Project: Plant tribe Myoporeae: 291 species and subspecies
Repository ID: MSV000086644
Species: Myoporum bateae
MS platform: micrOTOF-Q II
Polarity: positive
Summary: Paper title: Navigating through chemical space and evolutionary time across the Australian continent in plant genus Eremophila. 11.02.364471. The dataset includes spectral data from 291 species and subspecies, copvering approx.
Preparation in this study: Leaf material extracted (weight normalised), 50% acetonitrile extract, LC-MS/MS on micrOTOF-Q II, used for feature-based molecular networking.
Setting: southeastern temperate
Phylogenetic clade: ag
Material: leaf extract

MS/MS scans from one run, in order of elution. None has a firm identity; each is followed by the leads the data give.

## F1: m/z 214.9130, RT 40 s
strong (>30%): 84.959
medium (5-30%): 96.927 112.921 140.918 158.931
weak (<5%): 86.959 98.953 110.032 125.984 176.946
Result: Likely inorganic or metal-containing ion. A better scan would help confirm this.

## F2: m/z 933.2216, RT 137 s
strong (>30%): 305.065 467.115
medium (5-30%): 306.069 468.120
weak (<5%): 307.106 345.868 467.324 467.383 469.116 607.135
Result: Likely Taxifolin 7-glucoside, O=C1c2c(O)cc(OC3OC(CO)C(O)C(O)C3O)cc2OC(c2ccc(O)c(O)c2)C1O or a close isomer (C21H22O12, [2M+H]+). Another ion of the same compound would help confirm this.
Peak formulas, by exact mass: 305.065 C15H13O7+

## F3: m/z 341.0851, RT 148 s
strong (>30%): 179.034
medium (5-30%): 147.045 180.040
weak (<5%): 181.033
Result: Tentative composition C15H17O9+.
Structure candidates for C15H16O9 [M+H]+, most likely first: Esculin, O=c1ccc2cc(OC3OC(CO)C(O)C(O)C3O)c(O)cc2o1 32%; none of these 68%
Peak formulas, by exact mass: 147.045 C9H7O2+; 179.034 C9H7O4+; 181.033 C5H9O7+

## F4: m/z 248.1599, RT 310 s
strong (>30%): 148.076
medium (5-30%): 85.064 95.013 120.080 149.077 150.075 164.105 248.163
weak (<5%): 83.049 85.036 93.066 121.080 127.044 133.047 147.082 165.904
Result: Formula candidates: C10H22N3O4+ (score 0.27, explains 71%).

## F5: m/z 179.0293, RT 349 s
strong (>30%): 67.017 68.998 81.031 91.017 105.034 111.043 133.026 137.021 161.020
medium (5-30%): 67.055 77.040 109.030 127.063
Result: Precursor loses H2O to 161.020, C2H2O to 137.021, CH2O2 to 133.026. Formula candidates: C7H8NaO4+ (score 0.13, explains 94%).

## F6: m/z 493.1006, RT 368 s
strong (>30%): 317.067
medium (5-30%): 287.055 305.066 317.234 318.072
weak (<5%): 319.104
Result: Tentative composition C22H21O13+. A better scan would help confirm this.
Peak formulas, by exact mass: 287.055 C15H11O6+; 305.066 C15H13O7+; 317.067 C16H13O7+

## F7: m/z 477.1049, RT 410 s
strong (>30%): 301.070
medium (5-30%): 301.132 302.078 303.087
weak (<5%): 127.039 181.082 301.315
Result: Tentative composition C22H21O12+. A better scan would help confirm this.
Peak formulas, by exact mass: 301.070 C16H13O6+; 303.087 C16H15O6+

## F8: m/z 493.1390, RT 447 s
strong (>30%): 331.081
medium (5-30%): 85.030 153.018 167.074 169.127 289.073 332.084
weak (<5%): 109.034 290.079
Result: Low-mass fragments fit 85.030 C4H5O2+. Formula candidates: C21H27N4O6P2+ (score 0.13, explains 100%).

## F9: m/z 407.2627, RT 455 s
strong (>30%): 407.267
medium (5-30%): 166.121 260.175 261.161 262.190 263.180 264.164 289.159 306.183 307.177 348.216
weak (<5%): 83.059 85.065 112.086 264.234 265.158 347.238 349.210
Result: Formula candidates: C21H35N4O4+ (score 0.25, explains 93%).

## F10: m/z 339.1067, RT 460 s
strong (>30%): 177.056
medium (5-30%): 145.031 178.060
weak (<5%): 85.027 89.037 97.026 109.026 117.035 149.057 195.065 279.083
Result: Tentatively HY-N2723, COc1cc(C=CC(=O)OCC2OC(O)C(O)C(O)C2O)ccc1O or a related isomer (C16H20O9, [M+H-H2O]+). Class: Cinnamic acids and derivatives.
Structure candidates for C16H20O9 [M+H-H2O]+, most likely first: HY-N2723, COc1cc(C=CC(=O)OCC2OC(O)C(O)C(O)C2O)ccc1O 11%; Feruloyl Hexoside, COc1cc(C=CC(=O)OC2OC(CO)C(O)C(O)C2O)ccc1O 11%; none of these 78%
Peak formulas, by exact mass: 145.031 C9H5O2+; 177.056 C10H9O3+

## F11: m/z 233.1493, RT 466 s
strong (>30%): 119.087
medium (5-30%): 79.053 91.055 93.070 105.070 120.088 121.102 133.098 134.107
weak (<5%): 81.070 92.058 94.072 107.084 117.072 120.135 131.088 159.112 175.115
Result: Formula candidates: C10H21N2O4+ (score 0.18, explains 79%).

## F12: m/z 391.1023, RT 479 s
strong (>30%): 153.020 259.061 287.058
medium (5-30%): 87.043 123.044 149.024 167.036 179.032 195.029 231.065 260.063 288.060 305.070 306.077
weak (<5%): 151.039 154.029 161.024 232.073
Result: Precursor loses C5H8O4 to 259.061. Low-mass fragments fit 87.043 C4H7O2+. Formula candidates: C20H23O4S2+ (score 0.11, explains 100%).

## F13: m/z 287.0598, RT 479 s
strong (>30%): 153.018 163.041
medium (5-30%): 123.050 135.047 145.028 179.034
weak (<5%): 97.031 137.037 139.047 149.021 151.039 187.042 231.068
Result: Not annotated.

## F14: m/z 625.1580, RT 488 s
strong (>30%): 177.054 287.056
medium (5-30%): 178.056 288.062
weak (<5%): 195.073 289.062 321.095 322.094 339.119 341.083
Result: Tentatively COc1cc(C=CC(=O)OCC2OC(Oc3cc(O)c4c(=O)cc(-c5ccc(O)c(O)c5)oc4c3)C(O)C(O)C2O)ccc1O or a related isomer (C31H28O14, [M+H]+).
Structure candidates for C31H28O14 [M+H]+, most likely first: COc1cc(C=CC(=O)OCC2OC(Oc3cc(O)c4c(=O)cc(-c5ccc(O)c(O)c5)oc4c3)C(O)C(O)C2O)ccc1O 11%; none of these 89%
Peak formulas, by exact mass: 177.054 C10H9O3+; 287.056 C15H11O6+; 339.119 C27H15+

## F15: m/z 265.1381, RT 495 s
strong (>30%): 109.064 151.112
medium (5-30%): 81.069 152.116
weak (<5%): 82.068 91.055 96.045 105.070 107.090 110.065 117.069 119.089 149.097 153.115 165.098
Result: Unassigned.
